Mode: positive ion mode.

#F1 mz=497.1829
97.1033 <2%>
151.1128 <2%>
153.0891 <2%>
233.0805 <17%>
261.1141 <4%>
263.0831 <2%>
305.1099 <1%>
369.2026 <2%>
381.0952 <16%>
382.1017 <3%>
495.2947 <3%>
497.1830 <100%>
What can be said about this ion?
C25H30NaO9+; most likely C25H30O9 as [M+Na]+. No structure assigned. Class: Benzene and substituted derivatives. Elutes at 5.6 min.
Peak formulas, by exact mass: 97.1033 = C7H13+ | 151.1128 = C10H15O+ | 153.0891 = C7H14NaO2+ | 261.1141 = C15H17O4+ | 381.0952 = C19H18NaO7+ (loss of C6H12O2) | 497.1830 = precursor

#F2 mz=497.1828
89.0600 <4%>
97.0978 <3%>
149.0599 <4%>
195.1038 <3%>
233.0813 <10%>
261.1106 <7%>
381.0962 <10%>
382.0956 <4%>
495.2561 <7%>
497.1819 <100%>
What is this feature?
C25H30NaO9+; most likely C25H30O9 as [M+Na]+. No structure assigned. Class: Benzene and substituted derivatives. This scan alone may not settle the call. Elutes at 5.6 min.
Peak formulas, by exact mass: 89.0600 = C4H9O2+ | 149.0599 = C9H9O2+ | 195.1038 = C11H15O3+ | 381.0962 = C19H18NaO7+ (loss of C6H12O2) | 497.1819 = precursor

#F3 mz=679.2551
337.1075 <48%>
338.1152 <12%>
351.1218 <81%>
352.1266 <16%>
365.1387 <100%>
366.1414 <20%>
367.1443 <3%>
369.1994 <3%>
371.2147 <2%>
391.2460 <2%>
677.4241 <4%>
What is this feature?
Ion formula probably C38H40NaO10+. Elutes at 6.4 min.

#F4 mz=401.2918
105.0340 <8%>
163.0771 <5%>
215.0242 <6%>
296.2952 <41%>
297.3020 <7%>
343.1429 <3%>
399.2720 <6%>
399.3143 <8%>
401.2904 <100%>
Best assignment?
Tentative formulas, best first: C23H37N4O2+ (81% of fragment height). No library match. Elutes at 6.6 min.

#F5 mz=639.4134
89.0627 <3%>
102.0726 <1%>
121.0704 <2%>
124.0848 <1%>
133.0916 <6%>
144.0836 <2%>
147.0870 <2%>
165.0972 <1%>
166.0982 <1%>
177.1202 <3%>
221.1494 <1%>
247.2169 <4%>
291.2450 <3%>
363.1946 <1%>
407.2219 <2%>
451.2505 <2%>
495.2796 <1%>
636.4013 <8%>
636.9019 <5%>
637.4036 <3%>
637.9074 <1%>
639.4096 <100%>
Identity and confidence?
Ion formula probably C33H60NaO10+. This scan alone may not settle the call. Elutes at 7.0 min.

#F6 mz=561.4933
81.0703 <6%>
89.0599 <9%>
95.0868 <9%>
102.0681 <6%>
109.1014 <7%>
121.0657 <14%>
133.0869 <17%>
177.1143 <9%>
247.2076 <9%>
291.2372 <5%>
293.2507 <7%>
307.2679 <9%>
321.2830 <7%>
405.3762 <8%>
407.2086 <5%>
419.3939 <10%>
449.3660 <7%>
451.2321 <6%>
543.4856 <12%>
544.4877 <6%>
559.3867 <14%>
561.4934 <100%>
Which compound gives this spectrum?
The ion is C36H65O4+. This scan alone may not settle the call. Elutes at 6.9 min.
Peak formulas, by exact mass: 81.0703 = C6H9+ | 95.0868 = C7H11+ | 109.1014 = C8H13+ | 121.0657 = C8H9O+ | 247.2076 = C17H27O+ | 293.2507 = C19H33O2+ | 321.2830 = C21H37O2+ | 405.3762 = C27H49O2+ (loss of C9H16O2) | 419.3939 = C28H51O2+ (loss of C8H14O2) | 449.3660 = C28H49O4+ (loss of C8H16) | 561.4934 = precursor

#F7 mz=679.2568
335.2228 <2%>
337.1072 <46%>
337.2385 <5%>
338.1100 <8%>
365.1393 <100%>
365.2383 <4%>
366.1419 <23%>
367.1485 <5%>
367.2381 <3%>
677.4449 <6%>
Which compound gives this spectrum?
C38H40NaO10+; most likely C19H20O5 as [2M+Na]+. No structure assigned. This ion alone may not settle the call. Elutes at 6.3 min.

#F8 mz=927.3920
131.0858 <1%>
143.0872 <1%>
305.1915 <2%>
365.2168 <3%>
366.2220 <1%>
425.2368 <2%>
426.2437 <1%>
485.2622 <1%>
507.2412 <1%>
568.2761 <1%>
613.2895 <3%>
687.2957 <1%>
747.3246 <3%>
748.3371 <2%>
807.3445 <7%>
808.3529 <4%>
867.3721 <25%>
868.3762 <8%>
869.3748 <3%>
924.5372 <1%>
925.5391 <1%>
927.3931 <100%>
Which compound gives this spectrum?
Precursor loses C2H4O2 to 867.3721, C6H12O6 to 747.3246. Formula: undetermined. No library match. Elutes at 5.9 min.

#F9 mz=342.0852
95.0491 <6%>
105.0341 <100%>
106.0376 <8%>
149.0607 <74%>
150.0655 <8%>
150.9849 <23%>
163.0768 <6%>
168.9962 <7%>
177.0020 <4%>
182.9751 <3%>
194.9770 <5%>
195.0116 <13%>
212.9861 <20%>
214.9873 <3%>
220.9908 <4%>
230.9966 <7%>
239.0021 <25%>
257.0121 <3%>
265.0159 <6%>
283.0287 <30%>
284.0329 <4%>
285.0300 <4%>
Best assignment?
Tentative formulas, best first: C10H21N3O6PS+ (100% of fragment height); C11H21ClN3O5S+ (100% of fragment height). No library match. Elutes at 6.0 min.

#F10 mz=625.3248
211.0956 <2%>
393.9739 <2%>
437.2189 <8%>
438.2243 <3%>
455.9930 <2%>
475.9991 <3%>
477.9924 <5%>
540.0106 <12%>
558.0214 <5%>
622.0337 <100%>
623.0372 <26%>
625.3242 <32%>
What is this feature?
Ion formula probably C30H50NaO12+. This scan alone may not settle the call. Some main peaks are unassigned, so the spectrum may be mixed. Elutes at 5.8 min.

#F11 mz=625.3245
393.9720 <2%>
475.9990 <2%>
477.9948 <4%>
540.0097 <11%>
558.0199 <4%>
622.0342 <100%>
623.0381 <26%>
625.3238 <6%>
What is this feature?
Ion formula probably C30H50NaO12+. This scan alone may not settle the call. Some main peaks are unassigned, so the spectrum may be mixed. Elutes at 5.9 min.

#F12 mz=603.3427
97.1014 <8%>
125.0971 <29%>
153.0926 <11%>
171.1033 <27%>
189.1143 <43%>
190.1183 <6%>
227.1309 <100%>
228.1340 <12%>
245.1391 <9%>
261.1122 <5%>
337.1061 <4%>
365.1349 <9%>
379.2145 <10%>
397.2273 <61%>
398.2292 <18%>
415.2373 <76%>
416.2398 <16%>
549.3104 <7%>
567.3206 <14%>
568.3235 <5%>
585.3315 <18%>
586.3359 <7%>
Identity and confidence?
Ion formula probably C30H51O12+. Elutes at 5.8 min.
Peak formulas, by exact mass: 97.1014 = C7H13+ | 125.0971 = C8H13O+ | 153.0926 = C9H13O2+ | 171.1033 = C9H15O3+ | 189.1143 = C9H17O4+ | 227.1309 = C12H19O4+ | 245.1391 = C12H21O5+ | 261.1122 = C15H17O4+ | 379.2145 = C21H31O6+ | 397.2273 = C21H33O7+ | 415.2373 = C21H35O8+ (loss of C9H16O4) | 549.3104 = C30H45O9+ (loss of 3 H2O) | 567.3206 = C30H47O10+ (loss of 2 H2O) | 585.3315 = C30H49O11+ (loss of H2O)

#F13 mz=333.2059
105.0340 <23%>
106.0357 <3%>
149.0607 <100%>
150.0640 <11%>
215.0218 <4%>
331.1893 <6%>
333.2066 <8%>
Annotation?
Ion formula probably C20H29O4+. May be an in-source fragment. Elutes at 6.4 min.
Peak formulas, by exact mass: 105.0340 = C7H5O+ | 149.0607 = C9H9O2+ (loss of C11H20O2) | 333.2066 = precursor

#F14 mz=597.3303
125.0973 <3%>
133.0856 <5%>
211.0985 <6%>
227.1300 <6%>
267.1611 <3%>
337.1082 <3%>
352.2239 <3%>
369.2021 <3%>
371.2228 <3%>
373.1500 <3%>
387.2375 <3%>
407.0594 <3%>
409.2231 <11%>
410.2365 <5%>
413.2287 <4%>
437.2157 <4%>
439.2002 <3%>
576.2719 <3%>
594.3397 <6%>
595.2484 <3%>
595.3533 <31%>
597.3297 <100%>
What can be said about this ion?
The ion is C29H50NaO11+. This scan alone may not settle the call. Elutes at 5.8 min.

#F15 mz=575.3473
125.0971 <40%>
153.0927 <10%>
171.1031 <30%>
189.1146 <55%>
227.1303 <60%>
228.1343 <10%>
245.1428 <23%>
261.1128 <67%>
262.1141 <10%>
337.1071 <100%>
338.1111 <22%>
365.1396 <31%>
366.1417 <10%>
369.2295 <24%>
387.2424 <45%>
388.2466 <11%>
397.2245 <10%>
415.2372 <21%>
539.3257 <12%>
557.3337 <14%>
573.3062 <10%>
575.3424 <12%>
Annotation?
Ion formula probably C29H51O11+. This scan alone may not settle the call. Elutes at 5.7 min.
Peak formulas, by exact mass: 125.0971 = C8H13O+ | 153.0927 = C9H13O2+ | 171.1031 = C9H15O3+ | 189.1146 = C9H17O4+ | 227.1303 = C12H19O4+ | 261.1128 = C15H17O4+ | 369.2295 = C20H33O6+ | 387.2424 = C20H35O7+ (loss of C9H16O4) | 397.2245 = C21H33O7+ (loss of C8H18O4) | 415.2372 = C21H35O8+ (loss of C8H16O3) | 539.3257 = C29H47O9+ (loss of 2 H2O) | 557.3337 = C29H49O10+ (loss of H2O) | 575.3424 = precursor

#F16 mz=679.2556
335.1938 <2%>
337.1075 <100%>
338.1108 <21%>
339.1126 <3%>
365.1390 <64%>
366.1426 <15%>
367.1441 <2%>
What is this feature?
Ion formula probably C38H40NaO10+. This ion alone may not settle the call. Elutes at 6.6 min.

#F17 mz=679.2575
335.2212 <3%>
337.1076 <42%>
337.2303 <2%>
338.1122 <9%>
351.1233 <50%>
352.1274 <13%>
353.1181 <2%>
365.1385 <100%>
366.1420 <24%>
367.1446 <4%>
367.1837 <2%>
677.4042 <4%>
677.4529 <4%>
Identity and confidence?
C38H40NaO10+; most likely C19H20O5 as [2M+Na]+. No structure assigned. This ion alone may not settle the call. Elutes at 6.3 min.

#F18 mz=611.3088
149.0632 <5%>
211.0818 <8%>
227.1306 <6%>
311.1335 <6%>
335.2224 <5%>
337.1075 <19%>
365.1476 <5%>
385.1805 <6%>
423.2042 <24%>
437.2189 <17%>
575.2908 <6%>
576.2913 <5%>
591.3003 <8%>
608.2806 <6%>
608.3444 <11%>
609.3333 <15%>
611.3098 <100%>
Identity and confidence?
Ion formula probably C29H48NaO12+. Elutes at 5.7 min.
Peak formulas, by exact mass: 211.0818 = C7H15O7+ | 227.1306 = C12H19O4+ | 311.1335 = C12H23O9+ | 337.1075 = C11H22NaO10+ | 365.1476 = C15H25O10+ | 385.1805 = C17H30NaO8+ | 611.3098 = precursor

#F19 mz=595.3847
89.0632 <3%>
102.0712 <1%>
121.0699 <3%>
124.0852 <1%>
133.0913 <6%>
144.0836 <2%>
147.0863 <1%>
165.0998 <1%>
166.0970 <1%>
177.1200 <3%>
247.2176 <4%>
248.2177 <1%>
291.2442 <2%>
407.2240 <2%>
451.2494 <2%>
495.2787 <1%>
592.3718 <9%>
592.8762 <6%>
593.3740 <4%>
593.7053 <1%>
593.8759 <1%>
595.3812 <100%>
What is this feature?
Ion formula probably C31H56NaO9+. This scan alone may not settle the call. Elutes at 7.0 min.

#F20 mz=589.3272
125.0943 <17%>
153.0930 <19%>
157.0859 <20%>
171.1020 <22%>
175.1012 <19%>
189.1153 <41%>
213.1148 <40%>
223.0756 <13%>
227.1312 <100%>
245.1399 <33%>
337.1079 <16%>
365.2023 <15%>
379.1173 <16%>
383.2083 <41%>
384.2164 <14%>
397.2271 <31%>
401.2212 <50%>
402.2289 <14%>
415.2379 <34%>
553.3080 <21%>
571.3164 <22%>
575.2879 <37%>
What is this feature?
The ion is C29H49O12+. Class: Glycerolipids. This scan alone may not settle the call. Elutes at 5.7 min.
Peak formulas, by exact mass: 153.0930 = C9H13O2+ | 157.0859 = C8H13O3+ | 171.1020 = C9H15O3+ | 213.1148 = C11H17O4+ | 223.0756 = C15H11O2+ | 245.1399 = C12H21O5+ | 383.2083 = C20H31O7+ | 397.2271 = C21H33O7+ (loss of C8H16O5) | 401.2212 = C20H33O8+ (loss of C9H16O4) | 415.2379 = C21H35O8+ (loss of C8H14O4) | 553.3080 = C29H45O10+ (loss of 2 H2O) | 571.3164 = C29H47O11+ (loss of H2O)

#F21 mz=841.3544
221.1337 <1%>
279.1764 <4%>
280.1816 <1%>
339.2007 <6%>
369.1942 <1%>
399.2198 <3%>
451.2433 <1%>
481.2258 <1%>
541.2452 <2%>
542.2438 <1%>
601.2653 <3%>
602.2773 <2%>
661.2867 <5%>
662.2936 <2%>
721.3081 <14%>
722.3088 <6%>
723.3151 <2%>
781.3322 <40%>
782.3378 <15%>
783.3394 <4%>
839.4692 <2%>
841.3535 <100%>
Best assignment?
Precursor loses C2H4O2 to 781.3322, C6H12O6 to 661.2867. Formula: undetermined. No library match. Elutes at 5.7 min.

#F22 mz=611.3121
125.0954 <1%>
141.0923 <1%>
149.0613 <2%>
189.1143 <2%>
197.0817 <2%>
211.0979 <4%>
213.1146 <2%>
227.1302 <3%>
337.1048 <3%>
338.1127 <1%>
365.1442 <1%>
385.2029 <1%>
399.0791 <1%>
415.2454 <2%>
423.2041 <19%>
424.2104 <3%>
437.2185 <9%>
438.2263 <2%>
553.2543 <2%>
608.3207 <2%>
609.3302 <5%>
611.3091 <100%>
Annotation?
Ion formula probably C29H48NaO12+. Elutes at 5.6 min.
Peak formulas, by exact mass: 141.0923 = C8H13O2+ | 149.0613 = C9H9O2+ | 189.1143 = C9H17O4+ | 197.0817 = C10H13O4+ | 211.0979 = C11H15O4+ | 213.1146 = C11H17O4+ | 227.1302 = C12H19O4+ | 385.2029 = C21H30NaO5+ | 415.2454 = C23H36NaO5+ (loss of C6H12O7) | 611.3091 = precursor

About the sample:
Organism or sample type: Homo sapiens
Mass spectrometer: maXis
Preparation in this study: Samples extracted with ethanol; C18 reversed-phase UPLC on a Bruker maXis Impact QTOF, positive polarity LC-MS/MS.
Clinical group: healthy late preterm infant
Method: C18 RP-UPLC maXis Impact positive mode
Material: skin swab
Tags: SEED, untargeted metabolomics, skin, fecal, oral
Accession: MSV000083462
